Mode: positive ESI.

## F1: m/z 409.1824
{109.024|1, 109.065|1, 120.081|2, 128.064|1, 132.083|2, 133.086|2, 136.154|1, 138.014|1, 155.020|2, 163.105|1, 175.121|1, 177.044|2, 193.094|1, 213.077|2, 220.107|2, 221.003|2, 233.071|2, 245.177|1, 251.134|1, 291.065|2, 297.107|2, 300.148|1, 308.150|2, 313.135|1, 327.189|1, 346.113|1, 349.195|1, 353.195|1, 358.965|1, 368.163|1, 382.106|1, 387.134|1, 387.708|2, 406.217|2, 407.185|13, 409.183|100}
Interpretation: By mass alone: 133.086 C6H13O3+, 120.081 C8H10N+. tR 2.6 min.

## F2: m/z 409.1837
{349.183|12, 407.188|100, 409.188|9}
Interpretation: Best ion formula, uncertain: C16H34KO9+. This ion alone may not settle the call. Some main peaks are unassigned, so the spectrum may be mixed. tR 2.7 min.

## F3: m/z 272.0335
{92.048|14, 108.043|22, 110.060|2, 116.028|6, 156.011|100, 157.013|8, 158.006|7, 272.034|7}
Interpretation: Best ion formula, uncertain: C9H11N4O2S2+. What was isolated is the M+1 isotope of that ion. Confidence 0.50. tR 2.7 min.

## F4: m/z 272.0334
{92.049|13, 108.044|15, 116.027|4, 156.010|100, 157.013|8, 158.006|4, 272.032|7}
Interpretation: [M+H]+ of C9H10N4O2S2; a weak lead is sulfamethizole, Cc1nnc(NS(=O)(=O)c2ccc(N)cc2)s1 or something close to it. What was isolated is the M+1 isotope of that ion. Confidence 0.50. tR 2.7 min.

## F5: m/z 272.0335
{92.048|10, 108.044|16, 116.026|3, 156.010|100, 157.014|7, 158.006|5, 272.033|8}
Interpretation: [M+H]+ of C9H10N4O2S2; best candidate, uncertain: sulfamethizole, Cc1nnc(NS(=O)(=O)c2ccc(N)cc2)s1. What was isolated is the M+1 isotope of that ion. Confidence 0.52. tR 2.7 min.

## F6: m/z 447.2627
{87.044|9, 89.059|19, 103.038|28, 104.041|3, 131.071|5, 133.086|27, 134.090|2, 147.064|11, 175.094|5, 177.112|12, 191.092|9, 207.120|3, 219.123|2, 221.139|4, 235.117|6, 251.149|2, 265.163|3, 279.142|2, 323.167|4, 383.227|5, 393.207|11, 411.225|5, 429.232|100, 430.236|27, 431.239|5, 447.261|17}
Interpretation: By mass alone: 133.086 C6H13O3+, 103.038 C4H7O3+, 89.059 C4H9O2+, 87.044 C4H7O2+. Commonly read as 133.086 (polyethylene glycol unit), 89.059 (polyethylene glycol unit), though other structures fit. tR 2.8 min.

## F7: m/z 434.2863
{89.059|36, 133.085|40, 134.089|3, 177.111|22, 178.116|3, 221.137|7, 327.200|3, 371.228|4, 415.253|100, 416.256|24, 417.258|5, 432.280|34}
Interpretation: By mass alone: 133.085 C6H13O3+, 89.059 C4H9O2+. Commonly read as 133.085 (polyethylene glycol unit), 89.059 (polyethylene glycol unit), though other structures fit. tR 2.8 min.

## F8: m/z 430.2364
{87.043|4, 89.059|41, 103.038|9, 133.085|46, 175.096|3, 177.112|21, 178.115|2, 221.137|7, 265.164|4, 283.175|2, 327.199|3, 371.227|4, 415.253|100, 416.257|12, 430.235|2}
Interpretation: By mass alone: 103.038 C4H7O3+, 89.059 C4H9O2+. Commonly read as 89.059 (polyethylene glycol unit), though other structures fit. tR 2.8 min.

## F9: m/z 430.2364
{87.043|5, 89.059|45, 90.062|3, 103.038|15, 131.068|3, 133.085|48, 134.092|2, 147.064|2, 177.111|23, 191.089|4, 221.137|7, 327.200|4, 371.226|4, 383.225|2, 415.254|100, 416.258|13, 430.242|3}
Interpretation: By mass alone: 103.038 C4H7O3+, 89.059 C4H9O2+, 87.043 C4H7O2+. Commonly read as 89.059 (polyethylene glycol unit), though other structures fit. tR 2.8 min.

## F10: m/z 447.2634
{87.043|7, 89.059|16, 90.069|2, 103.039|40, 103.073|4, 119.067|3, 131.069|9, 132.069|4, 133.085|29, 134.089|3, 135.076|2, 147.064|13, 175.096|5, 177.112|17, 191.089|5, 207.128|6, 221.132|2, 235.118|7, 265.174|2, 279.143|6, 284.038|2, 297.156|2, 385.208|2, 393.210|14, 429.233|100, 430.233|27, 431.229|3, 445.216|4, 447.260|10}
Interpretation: By mass alone: 103.039 C4H7O3+, 89.059 C4H9O2+, 87.043 C4H7O2+. Commonly read as 89.059 (polyethylene glycol unit), though other structures fit. tR 2.8 min.

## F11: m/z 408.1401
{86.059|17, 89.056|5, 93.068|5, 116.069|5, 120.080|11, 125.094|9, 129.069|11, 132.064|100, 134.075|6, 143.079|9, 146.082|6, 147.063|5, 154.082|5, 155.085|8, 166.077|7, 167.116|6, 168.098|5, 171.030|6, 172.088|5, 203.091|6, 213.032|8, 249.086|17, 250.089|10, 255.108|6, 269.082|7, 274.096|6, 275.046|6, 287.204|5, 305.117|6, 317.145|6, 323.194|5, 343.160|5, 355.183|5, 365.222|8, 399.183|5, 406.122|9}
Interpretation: By mass alone: 155.085 C12H11+, 132.064 C5H10NO3+, 129.069 C10H9+, 120.080 C8H10N+. tR 2.9 min.

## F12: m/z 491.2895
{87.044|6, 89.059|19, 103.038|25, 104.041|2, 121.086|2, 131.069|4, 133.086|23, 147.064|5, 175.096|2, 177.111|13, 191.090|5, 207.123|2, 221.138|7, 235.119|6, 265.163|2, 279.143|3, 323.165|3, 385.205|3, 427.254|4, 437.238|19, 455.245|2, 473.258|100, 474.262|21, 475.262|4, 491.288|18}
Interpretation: By mass alone: 133.086 C6H13O3+, 103.038 C4H7O3+, 89.059 C4H9O2+, 87.044 C4H7O2+. Commonly read as 133.086 (polyethylene glycol unit), 89.059 (polyethylene glycol unit), though other structures fit. tR 2.9 min.

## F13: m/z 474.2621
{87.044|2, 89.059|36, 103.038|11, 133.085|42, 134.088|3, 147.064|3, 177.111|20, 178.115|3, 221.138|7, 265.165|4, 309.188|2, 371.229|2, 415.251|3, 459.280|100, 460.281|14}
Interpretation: By mass alone: 103.038 C4H7O3+, 89.059 C4H9O2+. Commonly read as 89.059 (polyethylene glycol unit), though other structures fit. tR 2.9 min.

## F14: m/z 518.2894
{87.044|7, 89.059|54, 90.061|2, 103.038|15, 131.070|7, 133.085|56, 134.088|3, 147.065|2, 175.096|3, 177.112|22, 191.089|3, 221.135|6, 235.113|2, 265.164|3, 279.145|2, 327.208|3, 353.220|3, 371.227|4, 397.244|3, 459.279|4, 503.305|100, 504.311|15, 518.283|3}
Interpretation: By mass alone: 131.070 C6H11O3+, 103.038 C4H7O3+, 89.059 C4H9O2+, 87.044 C4H7O2+. Commonly read as 89.059 (polyethylene glycol unit), though other structures fit. tR 3.0 min.

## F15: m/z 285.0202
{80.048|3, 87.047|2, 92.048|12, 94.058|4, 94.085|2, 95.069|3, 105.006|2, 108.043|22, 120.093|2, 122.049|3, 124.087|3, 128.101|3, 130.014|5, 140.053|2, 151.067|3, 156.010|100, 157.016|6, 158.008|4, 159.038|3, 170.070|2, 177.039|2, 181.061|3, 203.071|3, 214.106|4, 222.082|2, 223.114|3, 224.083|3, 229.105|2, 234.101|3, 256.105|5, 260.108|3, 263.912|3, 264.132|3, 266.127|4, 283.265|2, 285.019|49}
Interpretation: [M+H]+ of C10H9ClN4O2S; best candidate, uncertain: Sulfachloropyridazine, Nc1ccc(S(=O)(=O)Nc2ccc(Cl)nn2)cc1. Class: Benzene and substituted derivatives. This scan alone may not settle the call. Confidence 0.54. tR 3.0 min.
Structure candidates for C10H9ClN4O2S [M+H]+, most likely first: Sulfachloropyridazine, Nc1ccc(S(=O)(=O)Nc2ccc(Cl)nn2)cc1, p=0.54; Sulfaclozine, Nc1ccc(S(=O)(=O)Nc2cncc(Cl)n2)cc1, p=0.32; sulfachlorpyrazine, Nc1ccc(S(=O)(=O)Nc2cnc(Cl)cn2)cc1, p=0.03; something else, p=0.11
Fragment ions: m/z 285.019 C10H10ClN4O2S+ (precursor); m/z 156.010 C6H6NO2S+; m/z 108.043 C6H6NO+

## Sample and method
Organism: Homo sapiens
Mass spectrometer: maXis impact HD
Method: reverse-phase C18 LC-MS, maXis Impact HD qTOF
Material: stool (fecal swab)
Extract: 90% ethanol-water
Study: American Gut Phase 1 - Metabolomics
